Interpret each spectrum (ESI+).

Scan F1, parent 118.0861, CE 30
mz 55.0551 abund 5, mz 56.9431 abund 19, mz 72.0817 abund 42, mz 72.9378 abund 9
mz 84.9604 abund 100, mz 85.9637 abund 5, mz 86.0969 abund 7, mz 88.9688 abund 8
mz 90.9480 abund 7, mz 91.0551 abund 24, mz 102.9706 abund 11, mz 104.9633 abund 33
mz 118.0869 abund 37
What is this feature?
Composition C5H12NO2+; not identified further. Much of the strong signal is not assigned to this ion. It comes off at 1131 s.

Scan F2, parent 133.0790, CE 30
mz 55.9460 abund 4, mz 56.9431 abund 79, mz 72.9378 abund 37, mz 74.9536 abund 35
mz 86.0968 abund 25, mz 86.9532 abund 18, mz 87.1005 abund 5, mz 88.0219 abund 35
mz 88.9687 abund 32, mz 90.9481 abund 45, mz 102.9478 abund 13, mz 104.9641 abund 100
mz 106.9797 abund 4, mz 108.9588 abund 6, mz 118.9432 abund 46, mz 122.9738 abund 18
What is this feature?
Likely inorganic or metal-containing ion. Estimated probability 0.80. It comes off at 1132 s.

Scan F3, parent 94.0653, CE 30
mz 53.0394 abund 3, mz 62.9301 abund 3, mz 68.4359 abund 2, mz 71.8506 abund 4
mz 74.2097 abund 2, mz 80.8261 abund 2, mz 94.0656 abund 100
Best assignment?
Tentative composition C6H8N+. A better scan would help confirm this. It comes off at 1132 s.

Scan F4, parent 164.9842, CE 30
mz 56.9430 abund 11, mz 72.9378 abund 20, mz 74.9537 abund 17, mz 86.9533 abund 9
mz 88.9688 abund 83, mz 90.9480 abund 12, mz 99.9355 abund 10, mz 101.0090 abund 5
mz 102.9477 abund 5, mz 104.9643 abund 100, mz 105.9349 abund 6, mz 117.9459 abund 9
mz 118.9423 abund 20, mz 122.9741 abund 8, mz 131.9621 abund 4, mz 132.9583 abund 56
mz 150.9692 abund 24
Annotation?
Likely inorganic or metal-containing ion. Estimated probability 0.80. It comes off at 1133 s.

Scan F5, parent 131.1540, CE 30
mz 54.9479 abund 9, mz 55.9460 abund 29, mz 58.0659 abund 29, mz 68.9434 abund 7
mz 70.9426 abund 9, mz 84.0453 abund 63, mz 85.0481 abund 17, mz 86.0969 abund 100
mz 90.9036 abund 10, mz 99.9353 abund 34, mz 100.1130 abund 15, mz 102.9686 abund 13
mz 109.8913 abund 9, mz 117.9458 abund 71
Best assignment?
C7H19N2+; most likely C7H18N2 as [M+H]+. No structure assigned. Much of the strong signal is not assigned to this ion. The spectrum may be mixed. It comes off at 1133 s.

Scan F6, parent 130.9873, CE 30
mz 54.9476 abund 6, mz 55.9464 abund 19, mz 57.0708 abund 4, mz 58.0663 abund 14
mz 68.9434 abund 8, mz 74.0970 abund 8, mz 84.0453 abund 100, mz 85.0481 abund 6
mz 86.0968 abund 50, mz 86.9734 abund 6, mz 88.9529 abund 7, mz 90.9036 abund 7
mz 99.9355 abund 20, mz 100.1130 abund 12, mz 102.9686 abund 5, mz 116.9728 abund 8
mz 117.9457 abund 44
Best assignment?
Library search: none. Formula: undetermined. It comes off at 1133 s.

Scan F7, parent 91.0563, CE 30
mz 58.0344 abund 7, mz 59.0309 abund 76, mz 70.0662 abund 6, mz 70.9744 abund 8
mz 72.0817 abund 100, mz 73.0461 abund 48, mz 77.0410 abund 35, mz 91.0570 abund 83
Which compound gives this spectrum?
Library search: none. Formula: undetermined. Mass differences fit H2O to 73.0461, CH4O to 59.0309. It comes off at 1135 s.

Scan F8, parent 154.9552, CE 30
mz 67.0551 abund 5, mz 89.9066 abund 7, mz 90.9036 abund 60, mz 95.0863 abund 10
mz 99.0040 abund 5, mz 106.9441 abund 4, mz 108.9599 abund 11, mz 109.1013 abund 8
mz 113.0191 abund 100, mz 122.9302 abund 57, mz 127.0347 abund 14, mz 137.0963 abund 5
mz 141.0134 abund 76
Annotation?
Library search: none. Formula: undetermined. Mass differences fit CH4O to 122.9302. It comes off at 1135 s.

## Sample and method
Source: Homo sapiens
Instrument: Agilent 6545 QTOF
This injection: genotype: control (empty vector); extract: 80% methanol; strain: MDA-MB-231; material: breast cancer cells; chromatography: Reversed phase; Agilent InfityLab Poroshell 120 SB-C18 (100 x 2.1mm, 2.7um)
Data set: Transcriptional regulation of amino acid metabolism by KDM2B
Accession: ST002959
